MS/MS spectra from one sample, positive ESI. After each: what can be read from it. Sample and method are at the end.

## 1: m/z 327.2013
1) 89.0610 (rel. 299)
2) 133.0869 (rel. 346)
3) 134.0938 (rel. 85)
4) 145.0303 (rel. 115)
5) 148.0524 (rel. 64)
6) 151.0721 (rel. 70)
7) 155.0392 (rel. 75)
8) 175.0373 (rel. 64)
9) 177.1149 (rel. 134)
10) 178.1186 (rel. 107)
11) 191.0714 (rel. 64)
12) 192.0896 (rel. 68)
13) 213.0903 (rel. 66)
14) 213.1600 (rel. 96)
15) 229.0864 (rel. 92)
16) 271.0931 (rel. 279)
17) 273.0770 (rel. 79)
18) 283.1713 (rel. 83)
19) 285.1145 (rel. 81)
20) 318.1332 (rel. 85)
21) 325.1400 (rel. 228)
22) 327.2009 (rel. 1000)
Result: [M+H]+ of C14H30O8; best candidate, uncertain: heptaethylene glycol, OCCOCCOCCOCCOCCOCCOCCO. Elutes at 104 s.

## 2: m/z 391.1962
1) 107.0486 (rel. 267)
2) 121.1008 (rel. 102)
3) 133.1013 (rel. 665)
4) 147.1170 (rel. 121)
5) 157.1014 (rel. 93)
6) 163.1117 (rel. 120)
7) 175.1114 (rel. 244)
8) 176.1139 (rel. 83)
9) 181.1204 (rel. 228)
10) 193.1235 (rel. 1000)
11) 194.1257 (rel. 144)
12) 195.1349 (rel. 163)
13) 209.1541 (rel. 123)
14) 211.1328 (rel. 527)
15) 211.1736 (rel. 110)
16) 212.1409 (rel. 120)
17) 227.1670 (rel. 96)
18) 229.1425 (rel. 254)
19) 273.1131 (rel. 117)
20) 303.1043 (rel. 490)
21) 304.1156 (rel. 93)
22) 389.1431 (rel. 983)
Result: Mass differences fit C6H10O5 to 229.1425, C6H12O6 to 211.1328. Small ions: 157.1014 C12H13+, 147.1170 C11H15+, 133.1013 C10H13+, 121.1008 C9H13+. Elutes at 108 s.

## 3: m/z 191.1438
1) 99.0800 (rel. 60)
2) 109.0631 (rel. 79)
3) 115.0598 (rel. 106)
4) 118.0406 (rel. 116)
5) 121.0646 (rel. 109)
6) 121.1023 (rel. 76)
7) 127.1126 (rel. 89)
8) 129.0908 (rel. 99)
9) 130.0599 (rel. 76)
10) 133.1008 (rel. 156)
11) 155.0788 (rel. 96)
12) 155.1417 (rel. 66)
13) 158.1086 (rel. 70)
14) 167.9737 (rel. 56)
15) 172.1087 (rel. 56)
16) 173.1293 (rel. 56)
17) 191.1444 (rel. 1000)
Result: Ion C13H19O+, likely [M+H]+ of C13H18O; structure open. Elutes at 159 s.

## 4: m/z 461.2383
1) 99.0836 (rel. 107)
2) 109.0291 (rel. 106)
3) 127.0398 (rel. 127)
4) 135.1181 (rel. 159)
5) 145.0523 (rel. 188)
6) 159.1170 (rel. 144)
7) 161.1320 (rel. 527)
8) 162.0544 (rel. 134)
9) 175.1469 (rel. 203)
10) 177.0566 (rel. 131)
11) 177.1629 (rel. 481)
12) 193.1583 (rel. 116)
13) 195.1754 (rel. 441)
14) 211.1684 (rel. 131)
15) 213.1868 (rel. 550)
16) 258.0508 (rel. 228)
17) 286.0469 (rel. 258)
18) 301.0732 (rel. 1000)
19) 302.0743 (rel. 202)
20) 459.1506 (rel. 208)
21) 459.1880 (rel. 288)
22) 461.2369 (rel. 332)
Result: Tentative composition C22H37O10+. Elutes at 179 s.

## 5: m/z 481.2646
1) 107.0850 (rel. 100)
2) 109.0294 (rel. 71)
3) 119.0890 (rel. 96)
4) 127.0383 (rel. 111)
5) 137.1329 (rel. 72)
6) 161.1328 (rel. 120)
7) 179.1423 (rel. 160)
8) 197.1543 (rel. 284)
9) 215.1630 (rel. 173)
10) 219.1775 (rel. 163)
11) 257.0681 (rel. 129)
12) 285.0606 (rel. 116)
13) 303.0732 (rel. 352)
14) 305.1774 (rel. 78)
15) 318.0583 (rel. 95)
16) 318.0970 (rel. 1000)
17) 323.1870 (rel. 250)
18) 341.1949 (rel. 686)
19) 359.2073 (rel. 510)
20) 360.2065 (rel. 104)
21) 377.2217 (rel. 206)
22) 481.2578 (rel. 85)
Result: Small ions: 161.1328 C12H17+, 137.1329 C10H17+, 109.0294 C6H5O2+. Elutes at 195 s.

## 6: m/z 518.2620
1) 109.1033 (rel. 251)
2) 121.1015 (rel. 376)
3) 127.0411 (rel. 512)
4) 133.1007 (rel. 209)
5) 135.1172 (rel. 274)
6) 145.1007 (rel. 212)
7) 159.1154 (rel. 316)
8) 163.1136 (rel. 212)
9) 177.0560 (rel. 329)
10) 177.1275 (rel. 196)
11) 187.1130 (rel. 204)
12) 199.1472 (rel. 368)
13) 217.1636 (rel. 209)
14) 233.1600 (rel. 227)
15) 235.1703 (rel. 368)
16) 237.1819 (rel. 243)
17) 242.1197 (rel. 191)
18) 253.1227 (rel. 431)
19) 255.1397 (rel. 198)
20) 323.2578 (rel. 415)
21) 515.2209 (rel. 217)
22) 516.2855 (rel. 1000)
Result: Small ions: 135.1172 C10H15+, 121.1015 C9H13+. Elutes at 203 s.

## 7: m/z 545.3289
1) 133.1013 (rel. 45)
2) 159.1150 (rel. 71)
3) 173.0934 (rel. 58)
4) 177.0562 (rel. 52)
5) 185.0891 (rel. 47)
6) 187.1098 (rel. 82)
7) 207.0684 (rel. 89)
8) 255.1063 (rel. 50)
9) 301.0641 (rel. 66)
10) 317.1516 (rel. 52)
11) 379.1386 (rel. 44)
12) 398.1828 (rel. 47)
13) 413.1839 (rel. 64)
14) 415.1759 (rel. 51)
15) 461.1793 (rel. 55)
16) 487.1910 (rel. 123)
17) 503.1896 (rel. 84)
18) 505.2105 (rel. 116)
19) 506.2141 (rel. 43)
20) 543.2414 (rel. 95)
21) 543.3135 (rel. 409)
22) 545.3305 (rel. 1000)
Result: Small ions: 133.1013 C10H13+. Elutes at 204 s.

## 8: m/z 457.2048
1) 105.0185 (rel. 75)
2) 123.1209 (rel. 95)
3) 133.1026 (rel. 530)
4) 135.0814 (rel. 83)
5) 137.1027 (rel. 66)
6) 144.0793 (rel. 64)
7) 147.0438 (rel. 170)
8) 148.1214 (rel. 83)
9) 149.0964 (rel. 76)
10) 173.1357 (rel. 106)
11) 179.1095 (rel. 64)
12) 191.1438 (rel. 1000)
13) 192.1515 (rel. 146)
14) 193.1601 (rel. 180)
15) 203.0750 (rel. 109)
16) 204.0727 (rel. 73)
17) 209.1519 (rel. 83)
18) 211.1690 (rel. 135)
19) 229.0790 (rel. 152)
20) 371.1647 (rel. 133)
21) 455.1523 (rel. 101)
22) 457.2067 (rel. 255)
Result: Small ions: 149.0964 C10H13O+, 135.0814 C9H11O+, 105.0185 C3H5O4+. Elutes at 207 s.

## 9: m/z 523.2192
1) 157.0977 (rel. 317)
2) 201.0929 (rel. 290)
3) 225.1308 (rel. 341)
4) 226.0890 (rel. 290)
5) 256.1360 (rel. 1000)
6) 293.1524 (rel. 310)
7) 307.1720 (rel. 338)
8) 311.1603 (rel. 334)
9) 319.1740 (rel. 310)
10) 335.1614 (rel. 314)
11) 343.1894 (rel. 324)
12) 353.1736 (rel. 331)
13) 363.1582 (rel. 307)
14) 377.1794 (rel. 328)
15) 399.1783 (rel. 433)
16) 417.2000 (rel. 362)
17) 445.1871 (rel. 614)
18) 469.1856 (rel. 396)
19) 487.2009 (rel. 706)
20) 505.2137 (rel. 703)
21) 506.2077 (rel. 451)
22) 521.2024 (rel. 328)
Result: Small ions: 157.0977 C7H13N2O2+. Elutes at 219 s.

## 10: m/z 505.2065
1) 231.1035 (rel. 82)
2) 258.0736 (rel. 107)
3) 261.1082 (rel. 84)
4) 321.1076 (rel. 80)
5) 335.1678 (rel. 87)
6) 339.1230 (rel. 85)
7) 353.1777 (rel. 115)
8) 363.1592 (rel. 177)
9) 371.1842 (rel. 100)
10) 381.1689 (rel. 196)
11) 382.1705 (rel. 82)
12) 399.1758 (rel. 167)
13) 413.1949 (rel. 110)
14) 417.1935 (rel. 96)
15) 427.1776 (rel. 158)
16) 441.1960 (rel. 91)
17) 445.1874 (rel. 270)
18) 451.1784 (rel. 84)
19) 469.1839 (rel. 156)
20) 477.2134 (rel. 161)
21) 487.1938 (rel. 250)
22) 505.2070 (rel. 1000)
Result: Mass differences fit CO to 477.2134, C2H4O2 to 445.1874. Elutes at 220 s.

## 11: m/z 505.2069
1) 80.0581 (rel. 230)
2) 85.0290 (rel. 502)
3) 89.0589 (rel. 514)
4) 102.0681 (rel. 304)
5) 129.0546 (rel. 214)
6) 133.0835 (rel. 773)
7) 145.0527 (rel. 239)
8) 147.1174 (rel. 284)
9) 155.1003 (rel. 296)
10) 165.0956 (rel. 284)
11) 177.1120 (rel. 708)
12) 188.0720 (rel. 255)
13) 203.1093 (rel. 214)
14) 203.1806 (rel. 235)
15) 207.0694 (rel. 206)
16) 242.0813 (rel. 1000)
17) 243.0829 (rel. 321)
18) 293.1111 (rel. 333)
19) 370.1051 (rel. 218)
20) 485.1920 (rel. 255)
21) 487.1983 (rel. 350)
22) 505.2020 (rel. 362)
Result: Mass differences fit H2O to 487.1983. Small ions: 147.1174 C11H15+, 85.0290 C4H5O2+. Elutes at 242 s.

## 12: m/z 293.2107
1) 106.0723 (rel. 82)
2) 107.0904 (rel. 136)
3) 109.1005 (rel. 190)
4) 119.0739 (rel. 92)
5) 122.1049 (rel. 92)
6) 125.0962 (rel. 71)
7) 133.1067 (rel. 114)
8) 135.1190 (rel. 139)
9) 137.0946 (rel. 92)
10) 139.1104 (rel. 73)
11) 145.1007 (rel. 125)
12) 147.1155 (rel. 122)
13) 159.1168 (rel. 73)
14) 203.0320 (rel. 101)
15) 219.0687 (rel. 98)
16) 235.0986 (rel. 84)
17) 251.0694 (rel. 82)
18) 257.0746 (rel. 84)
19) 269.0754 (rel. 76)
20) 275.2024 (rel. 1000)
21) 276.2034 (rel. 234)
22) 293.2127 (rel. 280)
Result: Composition C18H29O3+; not identified further. This scan alone may not settle the call. Elutes at 249 s.
Annotated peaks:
  m/z 293.2127 C18H29O3+ precursor
  m/z 275.2024 C18H27O2+ loss of H2O
  m/z 159.1168 C12H15+ loss of C6H14O3
  m/z 145.1007 C11H13+ loss of C7H16O3
  m/z 125.0962 C8H13O+ loss of C10H16O2
  m/z 109.1005 C8H13+ loss of C10H16O3

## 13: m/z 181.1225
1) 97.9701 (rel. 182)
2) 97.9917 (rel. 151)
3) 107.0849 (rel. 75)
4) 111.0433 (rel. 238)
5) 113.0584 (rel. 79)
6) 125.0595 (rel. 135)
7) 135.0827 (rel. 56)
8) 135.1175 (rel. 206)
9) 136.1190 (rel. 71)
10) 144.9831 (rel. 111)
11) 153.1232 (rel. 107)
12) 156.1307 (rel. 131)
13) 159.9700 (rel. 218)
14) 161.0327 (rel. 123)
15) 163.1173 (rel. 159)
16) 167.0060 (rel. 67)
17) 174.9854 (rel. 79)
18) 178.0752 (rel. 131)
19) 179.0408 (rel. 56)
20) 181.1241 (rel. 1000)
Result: Ion C11H17O2+, likely [M+H]+ of C11H16O2; structure open. Elutes at 273 s.

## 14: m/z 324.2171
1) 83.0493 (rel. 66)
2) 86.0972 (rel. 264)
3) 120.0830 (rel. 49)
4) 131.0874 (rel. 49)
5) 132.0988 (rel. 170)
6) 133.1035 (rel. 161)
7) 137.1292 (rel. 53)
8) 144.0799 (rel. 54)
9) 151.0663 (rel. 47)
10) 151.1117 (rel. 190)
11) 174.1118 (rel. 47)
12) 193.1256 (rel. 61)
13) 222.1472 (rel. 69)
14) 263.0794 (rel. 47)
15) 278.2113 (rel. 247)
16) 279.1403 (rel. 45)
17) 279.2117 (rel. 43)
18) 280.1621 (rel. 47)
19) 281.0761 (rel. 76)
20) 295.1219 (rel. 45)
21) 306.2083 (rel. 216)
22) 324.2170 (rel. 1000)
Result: [M+H]+ of C18H29NO4; a weak lead is JA-L-Ile, CCC=CCC1C(=O)CCC1CC(=O)NC(C(=O)O)C(C)CC or something close to it. Elutes at 296 s.

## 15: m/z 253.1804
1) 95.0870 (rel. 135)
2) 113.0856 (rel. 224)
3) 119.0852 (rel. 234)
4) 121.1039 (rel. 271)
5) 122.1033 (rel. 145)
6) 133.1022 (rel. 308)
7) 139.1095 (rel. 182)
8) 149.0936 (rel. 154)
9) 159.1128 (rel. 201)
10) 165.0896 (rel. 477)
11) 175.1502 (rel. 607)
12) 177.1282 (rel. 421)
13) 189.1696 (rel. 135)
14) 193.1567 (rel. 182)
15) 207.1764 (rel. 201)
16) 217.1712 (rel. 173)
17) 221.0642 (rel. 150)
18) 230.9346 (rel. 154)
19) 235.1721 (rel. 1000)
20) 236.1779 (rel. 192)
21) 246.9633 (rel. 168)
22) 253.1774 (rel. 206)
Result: Composition C15H25O3+; not identified further. Much of the strong signal is not assigned to this ion. Elutes at 301 s.

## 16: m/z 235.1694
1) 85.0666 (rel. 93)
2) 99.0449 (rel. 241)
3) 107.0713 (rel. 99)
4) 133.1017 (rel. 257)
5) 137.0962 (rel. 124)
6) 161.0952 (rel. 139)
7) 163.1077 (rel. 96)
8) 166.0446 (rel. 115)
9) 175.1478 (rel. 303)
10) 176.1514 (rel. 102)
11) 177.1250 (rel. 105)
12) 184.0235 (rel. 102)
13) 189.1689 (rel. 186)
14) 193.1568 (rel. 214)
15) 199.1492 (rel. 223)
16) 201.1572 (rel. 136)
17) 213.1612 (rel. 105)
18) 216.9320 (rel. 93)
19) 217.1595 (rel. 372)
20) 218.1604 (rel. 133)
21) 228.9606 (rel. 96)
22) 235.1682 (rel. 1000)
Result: Mass differences fit H2O to 217.1595, 2 H2O to 199.1492, C2H4O2 to 175.1478. Small ions: 133.1017 C10H13+, 99.0449 C5H7O2+. Elutes at 342 s.

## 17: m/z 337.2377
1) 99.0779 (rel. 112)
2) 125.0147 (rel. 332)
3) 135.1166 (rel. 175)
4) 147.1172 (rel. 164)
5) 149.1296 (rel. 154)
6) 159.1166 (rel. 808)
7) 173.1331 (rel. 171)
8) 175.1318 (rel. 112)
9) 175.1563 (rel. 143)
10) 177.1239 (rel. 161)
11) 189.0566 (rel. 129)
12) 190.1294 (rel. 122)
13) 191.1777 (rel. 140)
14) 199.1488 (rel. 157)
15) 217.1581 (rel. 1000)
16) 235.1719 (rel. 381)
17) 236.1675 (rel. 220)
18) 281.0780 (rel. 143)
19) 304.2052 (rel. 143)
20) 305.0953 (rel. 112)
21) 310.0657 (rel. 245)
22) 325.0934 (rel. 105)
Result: Composition C20H33O4+; not identified further. Elutes at 377 s.

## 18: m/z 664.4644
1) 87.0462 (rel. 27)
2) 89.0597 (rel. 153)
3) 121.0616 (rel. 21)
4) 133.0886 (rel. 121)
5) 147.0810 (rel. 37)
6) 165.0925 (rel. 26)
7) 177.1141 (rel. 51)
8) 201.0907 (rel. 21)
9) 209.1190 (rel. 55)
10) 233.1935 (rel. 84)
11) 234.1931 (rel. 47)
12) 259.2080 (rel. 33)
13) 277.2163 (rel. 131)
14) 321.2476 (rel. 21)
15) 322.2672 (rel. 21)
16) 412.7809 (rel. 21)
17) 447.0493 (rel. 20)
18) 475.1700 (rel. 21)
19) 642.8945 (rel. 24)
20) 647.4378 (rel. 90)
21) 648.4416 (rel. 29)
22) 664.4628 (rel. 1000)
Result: Tentative composition C34H66NO11+. Elutes at 451 s.

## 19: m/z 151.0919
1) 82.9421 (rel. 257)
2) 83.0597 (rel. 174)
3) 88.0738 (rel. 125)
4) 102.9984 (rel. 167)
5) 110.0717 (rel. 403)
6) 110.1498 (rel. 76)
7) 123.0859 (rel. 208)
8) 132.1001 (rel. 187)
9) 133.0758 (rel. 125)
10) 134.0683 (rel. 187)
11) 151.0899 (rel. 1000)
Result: Not annotated. Elutes at 838 s.

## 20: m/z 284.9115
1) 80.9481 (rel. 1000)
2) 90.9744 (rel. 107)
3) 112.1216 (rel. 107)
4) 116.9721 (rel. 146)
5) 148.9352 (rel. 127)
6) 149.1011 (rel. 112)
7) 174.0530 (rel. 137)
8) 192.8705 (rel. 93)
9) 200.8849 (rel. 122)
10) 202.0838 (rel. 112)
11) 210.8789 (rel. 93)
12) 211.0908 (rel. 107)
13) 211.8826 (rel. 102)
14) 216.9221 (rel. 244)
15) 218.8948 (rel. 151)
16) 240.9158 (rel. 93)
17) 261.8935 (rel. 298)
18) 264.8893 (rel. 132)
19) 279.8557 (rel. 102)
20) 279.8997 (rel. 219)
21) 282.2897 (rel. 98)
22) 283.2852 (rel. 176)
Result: Reads as inorganic or metal-containing ion. Elutes at 868 s.

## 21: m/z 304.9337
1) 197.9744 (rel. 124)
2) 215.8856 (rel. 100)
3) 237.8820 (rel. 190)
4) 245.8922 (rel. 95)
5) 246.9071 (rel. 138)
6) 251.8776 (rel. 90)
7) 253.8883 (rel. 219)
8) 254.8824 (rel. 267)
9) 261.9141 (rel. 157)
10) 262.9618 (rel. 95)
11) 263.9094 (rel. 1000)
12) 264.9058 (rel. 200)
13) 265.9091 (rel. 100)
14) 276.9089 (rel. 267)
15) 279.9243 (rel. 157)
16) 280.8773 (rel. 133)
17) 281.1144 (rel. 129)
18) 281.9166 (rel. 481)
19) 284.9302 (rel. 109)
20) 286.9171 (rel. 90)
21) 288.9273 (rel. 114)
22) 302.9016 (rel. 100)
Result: Reads as inorganic or metal-containing ion. Elutes at 901 s.

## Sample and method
Source: Citrus sinensis
MS platform: maXis 4G
Preparation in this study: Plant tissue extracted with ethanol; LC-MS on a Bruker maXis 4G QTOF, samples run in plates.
Hlb disease rating: 4
Material: Budwood
Genotype: rootstock: Cleopatra Mandarin
Strain: Temple
Project: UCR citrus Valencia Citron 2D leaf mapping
